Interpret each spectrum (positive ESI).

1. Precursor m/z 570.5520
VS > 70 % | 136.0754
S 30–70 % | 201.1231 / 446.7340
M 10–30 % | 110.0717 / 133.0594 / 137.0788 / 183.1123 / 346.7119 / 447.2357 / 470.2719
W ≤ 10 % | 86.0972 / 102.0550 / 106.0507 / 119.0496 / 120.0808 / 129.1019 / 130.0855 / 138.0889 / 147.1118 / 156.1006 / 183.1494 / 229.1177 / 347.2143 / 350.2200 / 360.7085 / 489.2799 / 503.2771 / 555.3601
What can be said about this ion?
Small ions: 147.1118 C6H15N2O2+, 102.0550 C4H8NO2+, 86.0972 C5H12N+. No formula scored well. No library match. Retention 5.2 min.

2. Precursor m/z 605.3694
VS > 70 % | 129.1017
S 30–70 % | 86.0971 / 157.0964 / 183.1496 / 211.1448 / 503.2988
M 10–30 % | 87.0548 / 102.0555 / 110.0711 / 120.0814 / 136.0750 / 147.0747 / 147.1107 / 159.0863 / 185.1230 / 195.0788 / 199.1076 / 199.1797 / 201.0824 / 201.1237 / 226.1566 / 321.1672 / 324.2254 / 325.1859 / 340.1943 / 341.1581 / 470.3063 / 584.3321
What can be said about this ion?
Small ions: 102.0555 C4H8NO2+, 87.0548 C3H7N2O+, 86.0971 C5H12N+. Commonly read as 86.0971 (leucine or isoleucine immonium), though other structures fit. No formula scored well. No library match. Retention 5.2 min.

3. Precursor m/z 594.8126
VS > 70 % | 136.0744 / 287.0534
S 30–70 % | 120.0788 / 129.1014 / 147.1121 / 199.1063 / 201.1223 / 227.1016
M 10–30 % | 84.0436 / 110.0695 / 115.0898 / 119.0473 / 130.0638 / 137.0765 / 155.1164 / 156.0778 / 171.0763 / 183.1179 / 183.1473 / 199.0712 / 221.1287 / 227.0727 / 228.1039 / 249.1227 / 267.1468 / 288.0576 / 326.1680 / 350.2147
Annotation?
Small ions: 147.1121 C6H15N2O2+. No formula scored well. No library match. Retention 5.3 min.

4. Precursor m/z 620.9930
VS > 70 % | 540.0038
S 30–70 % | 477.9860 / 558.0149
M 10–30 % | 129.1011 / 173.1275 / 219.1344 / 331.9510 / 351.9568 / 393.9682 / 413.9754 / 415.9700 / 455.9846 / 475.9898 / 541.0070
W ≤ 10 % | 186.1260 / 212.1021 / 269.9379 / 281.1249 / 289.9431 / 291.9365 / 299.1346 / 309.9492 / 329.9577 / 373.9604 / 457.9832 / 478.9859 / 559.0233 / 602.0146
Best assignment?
Reads as inorganic or metal-containing ion. Retention 5.3 min.

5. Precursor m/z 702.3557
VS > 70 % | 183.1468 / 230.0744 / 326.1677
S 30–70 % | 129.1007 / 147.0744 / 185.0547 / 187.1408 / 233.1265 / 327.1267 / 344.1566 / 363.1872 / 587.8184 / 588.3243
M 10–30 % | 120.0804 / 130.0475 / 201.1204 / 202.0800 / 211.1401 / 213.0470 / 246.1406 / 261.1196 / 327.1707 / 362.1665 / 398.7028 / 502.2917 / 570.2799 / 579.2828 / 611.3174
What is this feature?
No formula scored well. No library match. Retention 5.3 min.

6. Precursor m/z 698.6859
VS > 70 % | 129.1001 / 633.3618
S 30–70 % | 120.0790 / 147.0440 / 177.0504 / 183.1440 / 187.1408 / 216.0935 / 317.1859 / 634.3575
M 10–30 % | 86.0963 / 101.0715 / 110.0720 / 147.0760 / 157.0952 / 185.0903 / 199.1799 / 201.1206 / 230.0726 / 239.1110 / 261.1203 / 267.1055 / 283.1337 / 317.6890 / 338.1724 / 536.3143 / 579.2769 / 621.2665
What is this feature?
Small ions: 101.0715 C4H9N2O+, 86.0963 C5H12N+. Commonly read as 86.0963 (leucine or isoleucine immonium), though other structures fit. No formula scored well. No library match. Retention 5.3 min.

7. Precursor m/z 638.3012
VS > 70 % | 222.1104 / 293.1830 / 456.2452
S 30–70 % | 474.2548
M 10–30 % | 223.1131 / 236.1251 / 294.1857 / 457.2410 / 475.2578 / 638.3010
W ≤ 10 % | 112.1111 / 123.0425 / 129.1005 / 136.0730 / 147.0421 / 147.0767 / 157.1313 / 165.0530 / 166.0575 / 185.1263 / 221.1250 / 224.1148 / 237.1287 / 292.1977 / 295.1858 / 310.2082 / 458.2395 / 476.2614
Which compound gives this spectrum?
Tentatively O=C(CCc1ccc(O)c(O)c1)NCCCCN(CCCNC(=O)CCc1ccc(O)c(O)c1)C(=O)CCc1ccc(O)c(O)c1 (C34H43N3O9, [M+H]+). Likely class: Phenols. Retention 5.3 min.
Structure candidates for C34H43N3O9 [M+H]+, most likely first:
52% O=C(CCc1ccc(O)c(O)c1)NCCCCN(CCCNC(=O)CCc1ccc(O)c(O)c1)C(=O)CCc1ccc(O)c(O)c1
3% O=C(CCc1ccc(O)c(O)c1)NCCCNCCCCN(C(=O)CCc1ccc(O)c(O)c1)C(=O)CCc1ccc(O)c(O)c1 (in silico)
45% something else
Annotated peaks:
638.3010 C34H44N3O9+ (precursor)
474.2548 C32H32N3O+
458.2395 C22H36NO9+
457.2410 C23H37O9+
236.1251 C8H18N3O5+

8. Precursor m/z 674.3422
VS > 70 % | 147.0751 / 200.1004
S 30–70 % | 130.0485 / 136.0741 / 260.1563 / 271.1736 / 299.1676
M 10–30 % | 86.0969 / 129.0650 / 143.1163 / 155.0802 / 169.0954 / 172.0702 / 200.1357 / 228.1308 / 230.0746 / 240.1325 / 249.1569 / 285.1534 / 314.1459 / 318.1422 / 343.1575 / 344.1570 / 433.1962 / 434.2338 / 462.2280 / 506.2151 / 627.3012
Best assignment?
Small ions: 172.0702 C6H10N3O3+, 147.0751 C5H11N2O3+, 86.0969 C5H12N+. No formula scored well. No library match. Retention 5.3 min.

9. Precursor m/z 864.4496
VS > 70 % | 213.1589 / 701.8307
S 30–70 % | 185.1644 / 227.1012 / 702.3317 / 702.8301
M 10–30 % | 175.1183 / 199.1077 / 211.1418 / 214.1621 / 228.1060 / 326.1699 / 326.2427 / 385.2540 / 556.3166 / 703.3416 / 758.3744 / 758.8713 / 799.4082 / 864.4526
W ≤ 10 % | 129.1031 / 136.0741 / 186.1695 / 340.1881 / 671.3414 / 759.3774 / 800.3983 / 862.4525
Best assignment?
No formula scored well. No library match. Retention 5.4 min.

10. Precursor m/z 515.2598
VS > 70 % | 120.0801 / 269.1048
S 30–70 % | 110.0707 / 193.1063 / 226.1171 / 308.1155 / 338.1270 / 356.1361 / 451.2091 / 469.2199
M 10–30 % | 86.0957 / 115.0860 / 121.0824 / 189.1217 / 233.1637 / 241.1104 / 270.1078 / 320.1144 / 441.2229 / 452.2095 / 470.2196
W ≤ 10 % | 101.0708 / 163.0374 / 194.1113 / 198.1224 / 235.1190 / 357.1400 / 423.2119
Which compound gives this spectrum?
Precursor loses C2H6O to 469.2199. Small ions: 115.0860 C5H11N2O+, 101.0708 C4H9N2O+, 86.0957 C5H12N+. Commonly read as 86.0957 (leucine or isoleucine immonium), though other structures fit. No formula scored well. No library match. Retention 5.4 min.

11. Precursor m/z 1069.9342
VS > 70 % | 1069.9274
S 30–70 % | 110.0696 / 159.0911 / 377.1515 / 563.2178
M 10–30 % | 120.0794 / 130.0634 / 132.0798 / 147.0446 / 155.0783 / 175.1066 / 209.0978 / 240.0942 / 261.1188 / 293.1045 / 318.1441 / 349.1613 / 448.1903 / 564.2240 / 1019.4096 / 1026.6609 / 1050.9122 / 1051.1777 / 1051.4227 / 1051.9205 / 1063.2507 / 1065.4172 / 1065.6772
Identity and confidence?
Precursor loses H2O to 1051.9205. No formula scored well. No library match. Retention 5.4 min.

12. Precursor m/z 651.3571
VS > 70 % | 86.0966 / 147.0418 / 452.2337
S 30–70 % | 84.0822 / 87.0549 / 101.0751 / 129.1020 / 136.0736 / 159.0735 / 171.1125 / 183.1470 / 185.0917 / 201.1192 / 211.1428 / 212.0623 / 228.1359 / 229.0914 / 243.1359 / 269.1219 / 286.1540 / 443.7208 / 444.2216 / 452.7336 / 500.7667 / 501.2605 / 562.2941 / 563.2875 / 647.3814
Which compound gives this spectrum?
Small ions: 87.0549 C3H7N2O+, 86.0966 C5H12N+. Commonly read as 86.0966 (leucine or isoleucine immonium), though other structures fit. No formula scored well. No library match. Retention 5.4 min.

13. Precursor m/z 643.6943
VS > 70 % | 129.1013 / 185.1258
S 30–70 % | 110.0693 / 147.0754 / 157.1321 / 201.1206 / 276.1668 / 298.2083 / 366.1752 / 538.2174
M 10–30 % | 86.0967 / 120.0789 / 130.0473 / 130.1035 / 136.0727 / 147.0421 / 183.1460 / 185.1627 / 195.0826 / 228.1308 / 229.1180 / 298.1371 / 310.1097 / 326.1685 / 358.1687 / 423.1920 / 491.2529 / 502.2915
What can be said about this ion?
Small ions: 147.0754 C5H11N2O3+, 86.0967 C5H12N+. Commonly read as 86.0967 (leucine or isoleucine immonium), though other structures fit. No formula scored well. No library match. Retention 5.4 min.

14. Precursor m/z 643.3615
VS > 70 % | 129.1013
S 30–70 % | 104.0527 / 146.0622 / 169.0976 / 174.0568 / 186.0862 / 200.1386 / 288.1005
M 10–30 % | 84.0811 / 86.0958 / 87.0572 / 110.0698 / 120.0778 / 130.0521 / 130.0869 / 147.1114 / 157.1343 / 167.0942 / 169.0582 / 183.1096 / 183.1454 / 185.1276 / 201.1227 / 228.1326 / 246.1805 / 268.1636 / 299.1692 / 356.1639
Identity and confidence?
Small ions: 157.1343 C8H17N2O+, 147.1114 C6H15N2O2+, 86.0958 C5H12N+, 84.0811 C5H10N+. Commonly read as 86.0958 (leucine or isoleucine immonium), 84.0811 (lysine or pipecolate immonium), though other structures fit. No formula scored well. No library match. Retention 5.5 min.

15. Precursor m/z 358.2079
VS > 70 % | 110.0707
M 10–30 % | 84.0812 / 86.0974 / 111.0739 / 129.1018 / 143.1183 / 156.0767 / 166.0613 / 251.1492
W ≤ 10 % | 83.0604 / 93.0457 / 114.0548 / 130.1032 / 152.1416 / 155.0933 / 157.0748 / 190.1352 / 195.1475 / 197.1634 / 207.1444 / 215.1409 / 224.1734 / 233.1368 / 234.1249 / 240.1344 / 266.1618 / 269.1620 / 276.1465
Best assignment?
Small ions: 114.0548 C5H8NO2+, 86.0974 C5H12N+, 84.0812 C5H10N+, 83.0604 C4H7N2+. No formula scored well. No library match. Retention 5.5 min.

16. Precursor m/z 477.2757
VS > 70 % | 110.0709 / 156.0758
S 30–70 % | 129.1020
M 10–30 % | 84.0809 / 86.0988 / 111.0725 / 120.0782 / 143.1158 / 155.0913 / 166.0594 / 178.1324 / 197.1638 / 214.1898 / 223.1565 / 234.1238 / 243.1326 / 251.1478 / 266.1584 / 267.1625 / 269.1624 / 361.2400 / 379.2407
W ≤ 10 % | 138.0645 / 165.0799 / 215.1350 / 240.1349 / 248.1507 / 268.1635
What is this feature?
Small ions: 84.0809 C5H10N+. No formula scored well. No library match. Retention 5.5 min.

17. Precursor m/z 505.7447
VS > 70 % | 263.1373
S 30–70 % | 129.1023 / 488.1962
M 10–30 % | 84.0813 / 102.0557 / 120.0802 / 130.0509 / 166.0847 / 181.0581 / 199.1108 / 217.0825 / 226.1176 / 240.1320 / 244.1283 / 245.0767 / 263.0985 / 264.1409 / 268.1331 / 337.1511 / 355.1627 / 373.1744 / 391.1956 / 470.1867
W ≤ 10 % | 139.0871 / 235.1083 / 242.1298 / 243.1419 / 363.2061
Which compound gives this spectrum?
Small ions: 102.0557 C4H8NO2+, 84.0813 C5H10N+. Commonly read as 84.0813 (lysine or pipecolate immonium), though other structures fit. No formula scored well. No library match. Retention 5.6 min.

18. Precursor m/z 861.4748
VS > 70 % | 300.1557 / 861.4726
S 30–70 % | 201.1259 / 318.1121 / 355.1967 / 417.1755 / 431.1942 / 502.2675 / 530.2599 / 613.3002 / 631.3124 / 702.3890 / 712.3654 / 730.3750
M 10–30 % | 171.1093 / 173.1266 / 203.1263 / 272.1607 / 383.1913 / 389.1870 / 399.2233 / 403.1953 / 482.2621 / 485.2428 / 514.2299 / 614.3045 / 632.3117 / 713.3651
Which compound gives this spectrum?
C38H69N8O12S+; most likely C38H68N8O12S as [M+H]+. No structure assigned. Likely class: Carboxylic acids and derivatives. Retention 5.6 min.
Annotated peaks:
861.4726 C38H69N8O12S+ (precursor)
730.3750 C32H56N7O10S+
712.3654 C32H54N7O9S+

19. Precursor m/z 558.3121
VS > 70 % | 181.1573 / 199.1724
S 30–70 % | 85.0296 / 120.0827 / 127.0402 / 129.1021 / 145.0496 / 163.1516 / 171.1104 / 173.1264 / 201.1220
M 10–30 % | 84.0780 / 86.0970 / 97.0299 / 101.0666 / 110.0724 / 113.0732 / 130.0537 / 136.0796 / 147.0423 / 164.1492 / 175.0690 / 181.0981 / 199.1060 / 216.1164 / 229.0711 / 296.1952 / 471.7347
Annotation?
Ion formula C24H48NO13+; adduct and structure open. A better scan would help confirm this. Much of the strong signal is not assigned to this ion. Retention 5.6 min.

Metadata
Organism: Solanum tuberosum
Instrument: maXis Impact
Treatment: Baked
Flesh color: Purple
Strain: Purple Majesty
Material: potato tuber
Method: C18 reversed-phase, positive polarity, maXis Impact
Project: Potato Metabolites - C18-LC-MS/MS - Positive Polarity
